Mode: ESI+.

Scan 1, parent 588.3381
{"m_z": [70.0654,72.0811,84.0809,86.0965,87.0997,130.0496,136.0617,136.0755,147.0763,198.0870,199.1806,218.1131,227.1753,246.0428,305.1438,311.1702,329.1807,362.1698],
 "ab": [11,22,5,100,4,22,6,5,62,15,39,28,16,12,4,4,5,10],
 "assignment": ["C4H8N+","C4H10N+","C5H10N+","C5H12N+","","C5H8NO3+","C5H6N5+","C8H10NO+","C5H11N2O3+","C8H12N3O3+","C11H23N2O+","C8H16N3O4+","C12H23N2O2+","","","","",""]}
Identity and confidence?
Ion C25H46N7O9+, likely [M+H]+ of C25H45N7O9; structure open. Likely class: Polypeptides. Retention 1.5 min.

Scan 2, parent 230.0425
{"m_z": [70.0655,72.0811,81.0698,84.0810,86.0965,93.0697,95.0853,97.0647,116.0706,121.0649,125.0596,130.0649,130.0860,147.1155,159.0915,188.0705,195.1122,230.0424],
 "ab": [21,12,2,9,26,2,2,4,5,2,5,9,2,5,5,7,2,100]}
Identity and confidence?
The ion is C10H9NNaO4+. Another ion of the same compound would help confirm this. Retention 1.5 min.

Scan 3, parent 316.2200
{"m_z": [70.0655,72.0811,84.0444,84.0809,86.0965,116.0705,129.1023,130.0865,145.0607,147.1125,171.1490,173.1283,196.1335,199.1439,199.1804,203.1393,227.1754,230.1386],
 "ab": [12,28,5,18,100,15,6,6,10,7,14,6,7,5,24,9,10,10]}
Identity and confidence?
Fragments with one fitting formula: 147.1125 C6H15N2O2+, 116.0705 C5H10NO2+, 86.0965 C5H12N+, 84.0809 C5H10N+, 72.0811 C4H10N+, 70.0655 C4H8N+. Retention 1.6 min.

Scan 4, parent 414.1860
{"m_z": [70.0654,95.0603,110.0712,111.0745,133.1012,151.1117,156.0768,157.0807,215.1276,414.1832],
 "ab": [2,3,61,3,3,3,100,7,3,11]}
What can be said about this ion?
Tentative formulas, best first: C18H28N3O8+ 0.25. Retention 1.6 min.

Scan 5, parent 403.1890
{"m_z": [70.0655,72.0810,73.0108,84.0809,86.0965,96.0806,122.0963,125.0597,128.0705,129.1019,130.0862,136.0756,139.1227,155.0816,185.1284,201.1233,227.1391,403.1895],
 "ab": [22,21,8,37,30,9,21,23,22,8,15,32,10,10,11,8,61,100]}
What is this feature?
Fragments with one fitting formula: 139.1227 C8H15N2+, 122.0963 C8H12N+, 96.0806 C6H10N+, 86.0965 C5H12N+, 84.0809 C5H10N+, 72.0810 C4H10N+, 70.0655 C4H8N+. Tentative formulas, best first: C18H31N2O6S+ 0.17. Retention 1.6 min.

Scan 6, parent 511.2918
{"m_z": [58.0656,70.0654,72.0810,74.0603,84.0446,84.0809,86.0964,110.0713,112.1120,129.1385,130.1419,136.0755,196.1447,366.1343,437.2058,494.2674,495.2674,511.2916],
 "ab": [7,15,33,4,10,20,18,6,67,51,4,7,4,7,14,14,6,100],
 "assignment": ["C3H8N+","C4H8N+","C4H10N+","C3H8NO+","C4H6NO+","C5H10N+","C5H12N+","C5H8N3+","C7H14N+","C7H17N2+","","C8H10NO+","C10H18N3O+","C21H20NO5+ (C7H19N3 lost)","C25H29N2O5+ (C3H10N2 lost)","C28H36N3O5+ (NH3 lost)","","C28H39N4O5+ (precursor)"]}
What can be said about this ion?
Ion formula probably C28H39N4O5+. Retention 1.6 min.

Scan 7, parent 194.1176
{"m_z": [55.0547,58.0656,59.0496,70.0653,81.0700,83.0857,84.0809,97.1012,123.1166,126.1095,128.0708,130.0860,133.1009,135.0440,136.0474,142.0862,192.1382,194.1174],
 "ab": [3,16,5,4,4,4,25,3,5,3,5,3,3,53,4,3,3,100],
 "assignment": ["C4H7+ (C7H9NO2 lost)","C3H8N+ (C8H8O2 lost)","C3H7O+ (C8H9NO lost)","C4H8N+ (C7H8O2 lost)","C6H9+ (C5H7NO2 lost)","C6H11+ (C5H5NO2 lost)","C5H10N+ (C6H6O2 lost)","C7H13+ (C4H3NO2 lost)","C9H15+ (C2HNO2 lost)","","C6H10NO2+ (C5H6 lost)","C6H12NO2+ (C5H4 lost)","C10H13+ (CH3NO2 lost)","C8H7O2+ (C3H9N lost)","","C7H12NO2+ (C4H4 lost)","","C11H16NO2+ (precursor)"]}
Identity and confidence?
Ion C11H16NO2+, likely [M+H]+ of C11H15NO2; structure open. Retention 1.6 min.

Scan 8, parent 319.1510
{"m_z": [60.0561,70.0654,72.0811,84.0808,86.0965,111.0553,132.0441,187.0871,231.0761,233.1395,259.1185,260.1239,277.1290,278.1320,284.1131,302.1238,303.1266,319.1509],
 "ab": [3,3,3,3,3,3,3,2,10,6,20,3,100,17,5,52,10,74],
 "assignment": ["","","","","","","","","C12H11N2O3+ (C2H8N4 lost)","C12H17N4O+ (C2H2N2O2 lost)","C13H15N4O2+ (CH4N2O lost)","","C13H17N4O3+ (CH2N2 lost)","","C14H14N5O2+ (H2O + NH3 lost)","C14H16N5O3+ (NH3 lost)","","C14H19N6O3+ (precursor)"]}
Which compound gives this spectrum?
Ion formula probably C14H19N6O3+. Retention 1.6 min.

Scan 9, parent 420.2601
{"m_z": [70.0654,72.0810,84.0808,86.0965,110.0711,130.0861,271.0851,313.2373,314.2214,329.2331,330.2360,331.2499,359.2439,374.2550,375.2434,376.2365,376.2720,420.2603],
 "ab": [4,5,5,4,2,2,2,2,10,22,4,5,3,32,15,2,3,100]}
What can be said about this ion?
Mass differences fit CH2O2 to 374.2550. Fragments with one fitting formula: 86.0965 C5H12N+, 84.0808 C5H10N+, 72.0810 C4H10N+, 70.0654 C4H8N+. Retention 1.6 min.

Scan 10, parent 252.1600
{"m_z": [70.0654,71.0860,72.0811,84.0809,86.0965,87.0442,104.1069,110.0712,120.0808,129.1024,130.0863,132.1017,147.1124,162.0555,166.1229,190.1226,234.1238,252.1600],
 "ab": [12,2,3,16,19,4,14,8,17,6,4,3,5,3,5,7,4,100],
 "assignment": ["C4H8N+ (C10H14O3 lost)","C5H11+ (C9H11NO3 lost)","C4H10N+ (C10H12O3 lost)","C5H10N+ (C9H12O3 lost)","C5H12N+ (C9H10O3 lost)","C4H7O2+ (C10H15NO lost)","C5H14NO+ (C9H8O2 lost)","","C8H10N+ (C6H12O3 lost)","","C6H12NO2+ (C8H10O lost)","C6H14NO2+ (C8H8O lost)","","","C10H16NO+ (C4H6O2 lost)","C12H16NO+ (C2H6O2 lost)","C14H18O3+•","C14H22NO3+ (precursor)"]}
Annotation?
Ion formula probably C14H22NO3+. Retention 1.6 min.

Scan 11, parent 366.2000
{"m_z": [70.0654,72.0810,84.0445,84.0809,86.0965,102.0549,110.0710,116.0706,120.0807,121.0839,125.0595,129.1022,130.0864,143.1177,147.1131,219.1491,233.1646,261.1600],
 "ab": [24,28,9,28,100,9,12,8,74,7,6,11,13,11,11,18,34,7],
 "assignment": ["C4H8N+","C4H10N+","C4H6NO+","C5H10N+","C5H12N+","C4H8NO2+","C5H8N3+","C5H10NO2+","C8H10N+","","C7H9O2+","C6H13N2O+","C6H12NO2+","C7H15N2O+","C6H15N2O2+","C13H19N2O+ (C5H9NO4 lost)","C14H21N2O+ (C4H7NO4 lost)","C15H21N2O2+ (C3H7NO3 lost)"]}
Which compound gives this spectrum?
[M+H]+ of C18H27N3O5; a weak lead is Ser-Leu-Phe, CC(C)CC(NC(=O)C(N)CO)C(=O)NC(Cc1ccccc1)C(=O)O or something close to it. Likely class: Polypeptides. Retention 1.6 min.

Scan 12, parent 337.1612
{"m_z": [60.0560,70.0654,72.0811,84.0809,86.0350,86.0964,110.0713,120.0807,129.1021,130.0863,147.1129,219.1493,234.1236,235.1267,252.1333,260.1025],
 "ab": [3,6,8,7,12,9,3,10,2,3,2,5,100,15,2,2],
 "assignment": ["","C4H8N+","C4H10N+","C5H10N+","","C5H12N+","","C8H10N+","","","","","C12H16N3O2+ (C2H5N3O2 lost)","","",""]}
Annotation?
Ion formula probably C14H21N6O4+. Another ion of the same compound would help confirm this. Retention 1.6 min.

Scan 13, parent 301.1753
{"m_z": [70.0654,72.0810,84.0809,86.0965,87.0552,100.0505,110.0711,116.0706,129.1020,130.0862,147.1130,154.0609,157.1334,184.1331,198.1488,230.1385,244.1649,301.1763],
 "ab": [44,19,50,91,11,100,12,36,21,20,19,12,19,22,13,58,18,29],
 "assignment": ["C4H8N+","C4H10N+","C5H10N+","C5H12N+","C3H7N2O+","","","C5H10NO2+ (C9H15NO3 lost)","C6H13N2O+ (C8H12O4 lost)","C6H12NO2+ (C8H13NO3 lost)","C6H15N2O2+ (C8H10O3 lost)","","C8H17N2O+ (C6H8O4 lost)","C10H18NO2+ (C4H7NO3 lost)","C11H20NO2+ (C3H5NO3 lost)","C11H20NO4+ (C3H5NO lost)","","C14H25N2O5+ (precursor)"]}
What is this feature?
Ion C14H25N2O5+, likely [M+H]+ of C14H24N2O5; structure open. Likely class: Carboxylic acids and derivatives. Retention 1.6 min.

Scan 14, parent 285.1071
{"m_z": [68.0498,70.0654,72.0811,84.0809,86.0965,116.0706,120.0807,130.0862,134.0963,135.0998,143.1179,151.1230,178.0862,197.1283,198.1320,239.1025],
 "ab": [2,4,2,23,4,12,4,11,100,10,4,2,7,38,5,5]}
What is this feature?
Tentative formulas, best first: C12H17N2O6+ 0.86. Top candidate: [M+H]+ of C12H16N2O6. Assuming C12H17N2O6+: main product ions: 239.1025 C11H15N2O4+, 197.1283 C10H17N2O2+, 178.0862 C10H12NO2+, 134.0963 C9H12N+, 130.0862 C6H12NO2+, 116.0706 C5H10NO2+, 86.0965 C5H12N+, 84.0809 C5H10N+, 70.0654 C4H8N+. Retention 1.6 min.

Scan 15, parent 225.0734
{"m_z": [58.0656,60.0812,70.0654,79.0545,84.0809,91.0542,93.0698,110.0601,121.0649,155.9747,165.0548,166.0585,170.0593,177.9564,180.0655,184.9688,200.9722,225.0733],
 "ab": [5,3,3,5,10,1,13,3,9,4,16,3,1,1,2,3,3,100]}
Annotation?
Fragments with one fitting formula: 93.0698 C7H9+, 79.0545 C6H7+, 70.0654 C4H8N+, 60.0812 C3H10N+, 58.0656 C3H8N+. Retention 1.6 min.

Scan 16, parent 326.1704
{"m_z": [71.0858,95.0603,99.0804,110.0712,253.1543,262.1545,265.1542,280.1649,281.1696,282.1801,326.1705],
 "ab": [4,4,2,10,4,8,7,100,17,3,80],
 "assignment": ["","","","C5H8N3+","C13H21N2O3+ (C2H3NO2 lost)","C14H20N3O2+ (CH2O2 + H2O lost)","C14H21N2O3+ (CH3NO2 lost)","C14H22N3O3+ (CH2O2 lost)","","","C15H24N3O5+ (precursor)"]}
Identity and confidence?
Ion C15H24N3O5+, likely [M+H]+ of C15H23N3O5; structure open. Likely class: Carboxylic acids and derivatives. Retention 1.6 min.
Ranked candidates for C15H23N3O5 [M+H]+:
- O=C(O)CCCCCCCC(=O)NC(Cc1cnc[nH]1)C(=O)O (in silico) (20%)
- other (80%)

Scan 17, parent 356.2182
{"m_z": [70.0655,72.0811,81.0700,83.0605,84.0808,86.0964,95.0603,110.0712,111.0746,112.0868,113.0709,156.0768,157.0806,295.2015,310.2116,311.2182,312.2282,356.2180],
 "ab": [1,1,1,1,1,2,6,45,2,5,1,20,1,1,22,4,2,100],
 "assignment": ["","","","","","C5H12N+","C5H7N2+","C5H8N3+","","C5H10N3+","","C6H10N3O2+","","","C16H28N3O3+ (CH2O2 lost)","","C16H30N3O3+ (CO2 lost)","C17H30N3O5+ (precursor)"]}
Identity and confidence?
Ion C17H30N3O5+, likely [M+H]+ of C17H29N3O5; structure open. Likely class: Carboxylic acids and derivatives. Retention 1.6 min.

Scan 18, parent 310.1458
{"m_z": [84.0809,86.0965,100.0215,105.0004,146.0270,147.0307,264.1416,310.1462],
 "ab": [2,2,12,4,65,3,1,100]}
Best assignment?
Tentative formulas, best first: C16H24NO3S+ 0.89. Top candidate: [M+H]+ of C16H23NO3S. Assuming C16H24NO3S+: peaks explained: 146.0270 C5H8NO2S+, 105.0004 C3H5O2S+, 100.0215 C4H6NS+. Retention 1.6 min.

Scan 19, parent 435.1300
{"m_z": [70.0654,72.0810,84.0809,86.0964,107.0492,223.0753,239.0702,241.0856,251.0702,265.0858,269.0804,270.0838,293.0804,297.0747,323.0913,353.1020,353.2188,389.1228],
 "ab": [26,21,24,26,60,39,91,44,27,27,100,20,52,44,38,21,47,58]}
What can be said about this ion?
Mass differences fit CH2O2 to 389.1228. Fragments with one fitting formula: 86.0964 C5H12N+, 84.0809 C5H10N+, 72.0810 C4H10N+, 70.0654 C4H8N+. Tentative formulas, best first: C22H19N4O6+ 0.16. Retention 1.7 min.

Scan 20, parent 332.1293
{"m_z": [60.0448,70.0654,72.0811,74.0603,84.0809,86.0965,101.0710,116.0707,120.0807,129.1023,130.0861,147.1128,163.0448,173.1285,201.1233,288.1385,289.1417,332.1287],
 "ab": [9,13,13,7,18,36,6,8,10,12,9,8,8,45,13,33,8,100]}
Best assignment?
Mass differences fit CO2 to 288.1385. Fragments with one fitting formula: 120.0807 C8H10N+, 116.0707 C5H10NO2+, 101.0710 C4H9N2O+, 86.0965 C5H12N+, 84.0809 C5H10N+, 74.0603 C3H8NO+, 72.0811 C4H10N+, 70.0654 C4H8N+, 60.0448 C2H6NO+. Retention 1.7 min.

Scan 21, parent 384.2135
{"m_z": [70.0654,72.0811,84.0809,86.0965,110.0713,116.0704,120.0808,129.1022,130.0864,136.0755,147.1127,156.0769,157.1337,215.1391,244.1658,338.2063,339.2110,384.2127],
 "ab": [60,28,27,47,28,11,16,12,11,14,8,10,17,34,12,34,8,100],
 "assignment": ["C4H8N+","C4H10N+","C5H10N+","C5H12N+","C5H8N3+","C5H10NO2+","C8H10N+","C6H13N2O+","C6H12NO2+","C8H10NO+","C6H15N2O2+","C6H10N3O2+","C8H17N2O+","C10H19N2O3+ (C8H11NO3 lost)","C11H22N3O3+ (C7H8O3 lost)","C17H28N3O4+ (CH2O2 lost)","","C18H30N3O6+ (precursor)"]}
Annotation?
Ion C18H30N3O6+, likely [M+H]+ of C18H29N3O6; structure open. Retention 1.7 min.
Ranked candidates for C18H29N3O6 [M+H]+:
- CCCNC(=O)C1OC1C(=O)NC(C(=O)N1CCCC1C(=O)O)C(C)CC (19%)
- other (81%)

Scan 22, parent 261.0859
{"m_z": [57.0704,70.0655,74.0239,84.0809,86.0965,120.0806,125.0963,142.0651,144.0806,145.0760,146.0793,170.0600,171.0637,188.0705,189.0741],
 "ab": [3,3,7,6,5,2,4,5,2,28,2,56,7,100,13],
 "assignment": ["","","C2H4NO2+ (C11H9NO2 lost)","","","","","C10H8N+ (C3H5NO4 lost)","","C9H9N2+ (C4H4O4 lost)","","C11H8NO+ (C2H5NO3 lost)","","C11H10NO2+ (C2H3NO2 lost)",""]}
Best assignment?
Likely O=C(O)C1Cc2c([nH]c3ccccc23)C(C(=O)O)N1 (C13H12N2O4, [M+H]+). Retention 1.7 min.
Ranked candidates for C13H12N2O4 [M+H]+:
- O=C(O)C1Cc2c([nH]c3ccccc23)C(C(=O)O)N1 (71%)
- other (29%)

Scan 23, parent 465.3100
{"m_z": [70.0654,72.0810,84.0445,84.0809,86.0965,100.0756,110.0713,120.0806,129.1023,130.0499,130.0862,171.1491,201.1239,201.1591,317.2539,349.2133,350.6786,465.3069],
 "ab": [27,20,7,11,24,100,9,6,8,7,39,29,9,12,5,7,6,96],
 "assignment": ["C4H8N+","C4H10N+","C4H6NO+","C5H10N+","C5H12N+","C5H10NO+","C5H8N3+","C8H10N+","C6H13N2O+","C5H8NO3+","C6H12NO2+","C9H19N2O+","C9H17N2O3+","C10H21N2O2+","C15H33N4O3+ (C9H8O2 lost)","C19H29N2O4+ (C5H12N2O lost)","","C24H41N4O5+ (precursor)"]}
Best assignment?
Ion C24H41N4O5+, likely [M+H]+ of C24H40N4O5; structure open. Retention 1.7 min.
Ranked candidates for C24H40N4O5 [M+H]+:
- CC(=O)NCCCNCCCCN(CCCNC(=O)C(C)O)C(=O)CCc1ccc(O)cc1 (in silico) (11%)
- other (89%)

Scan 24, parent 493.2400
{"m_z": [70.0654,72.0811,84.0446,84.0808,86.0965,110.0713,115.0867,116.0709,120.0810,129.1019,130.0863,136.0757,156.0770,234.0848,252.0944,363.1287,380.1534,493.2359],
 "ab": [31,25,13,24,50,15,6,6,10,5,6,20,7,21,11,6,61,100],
 "assignment": ["C4H8N+","C4H10N+","C4H6NO+","C5H10N+","C5H12N+","C5H8N3+","C5H11N2O+","C5H10NO2+","C8H10N+","C6H13N2O+","C6H12NO2+","C8H10NO+","C6H10N3O2+","","","C14H20N4NaO6+ (C6H14N2O lost)","C14H23N5NaO6+ (C6H11NO lost)","C20H34N6NaO7+ (precursor)"]}
What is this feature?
Ion formula probably C20H34N6NaO7+. Retention 1.7 min.

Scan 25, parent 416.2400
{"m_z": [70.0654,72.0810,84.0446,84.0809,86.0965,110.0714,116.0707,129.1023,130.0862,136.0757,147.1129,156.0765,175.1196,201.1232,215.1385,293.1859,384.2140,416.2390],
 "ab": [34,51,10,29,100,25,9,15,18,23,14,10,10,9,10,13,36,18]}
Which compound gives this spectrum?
Mass differences fit CH4O to 384.2140. Fragments with one fitting formula: 116.0707 C5H10NO2+, 86.0965 C5H12N+, 84.0809 C5H10N+, 84.0446 C4H6NO+, 72.0810 C4H10N+, 70.0654 C4H8N+. Tentative formulas, best first: C19H34N3O7+ 0.10. Retention 1.7 min.

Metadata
Sample origin: Mus musculus
Instrument: Q Exactive
Preparation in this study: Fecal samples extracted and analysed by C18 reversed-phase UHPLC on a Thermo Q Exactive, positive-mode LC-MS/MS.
Method: C18 RP UHPLC, Q Exactive, positive mode
Time: before sleep disruption
Medium: regular chow diet
Treatment: control (no sleep disruption)
Strain: C57BL/6N
Latitude and longitude as deposited: 42.06 N, 87.67 W
Material: feces
Project: ONR MouseStudy
